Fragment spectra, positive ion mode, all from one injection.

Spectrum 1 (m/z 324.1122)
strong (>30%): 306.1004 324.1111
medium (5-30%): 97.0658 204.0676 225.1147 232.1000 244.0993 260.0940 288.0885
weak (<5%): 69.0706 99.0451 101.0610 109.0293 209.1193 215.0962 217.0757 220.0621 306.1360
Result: Mass differences fit H2O to 306.1004. Ranked ion formulas (unconfirmed): C12H22NO7S+, score 0.59. The first would be C12H21NO7S as [M+H]+. Under C12H22NO7S+: fragments: 306.1004 C12H20NO6S+, 288.0885 C12H18NO5S+, 260.0940 C11H18NO4S+, 244.0993 C11H18NO3S+, 232.1000 C10H18NO3S+, 225.1147 C9H21O4S+, 220.0621 C11H10NO4+, 209.1193 C9H21O3S+, 204.0676 C8H14NO3S+, 109.0293 C6H5O2+, 99.0451 C5H7O2+, 97.0658 C6H9O+, 69.0706 C5H9+. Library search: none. Retention time: 4.1 min.

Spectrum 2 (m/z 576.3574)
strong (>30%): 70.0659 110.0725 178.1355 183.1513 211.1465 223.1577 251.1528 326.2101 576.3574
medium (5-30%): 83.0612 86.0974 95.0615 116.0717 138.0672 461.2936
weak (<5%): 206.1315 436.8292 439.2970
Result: Small ions: 116.0717 C5H10NO2+, 95.0615 C5H7N2+, 86.0974 C5H12N+, 83.0612 C4H7N2+, 70.0659 C4H8N+. No formula scored well. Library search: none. Retention time: 4.1 min.

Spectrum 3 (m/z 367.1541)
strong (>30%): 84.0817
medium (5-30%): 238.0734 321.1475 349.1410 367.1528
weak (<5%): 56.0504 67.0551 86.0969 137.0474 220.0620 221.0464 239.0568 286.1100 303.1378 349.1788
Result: Best ion formula, uncertain: C17H24ClN4O3+. Estimated probability 0.64. Retention time: 4.2 min.
Annotated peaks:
- 84.0817 C5H10N+
- 221.0464 C11H10ClN2O+
- 238.0734 C11H13ClN3O+
- 321.1475 C16H22ClN4O+ (loss of CH2O2)
- 349.1410 C17H22ClN4O2+ (loss of H2O)
- 367.1528 precursor

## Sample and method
Organism: Mus musculus
Acquired on: Q Exactive
Title: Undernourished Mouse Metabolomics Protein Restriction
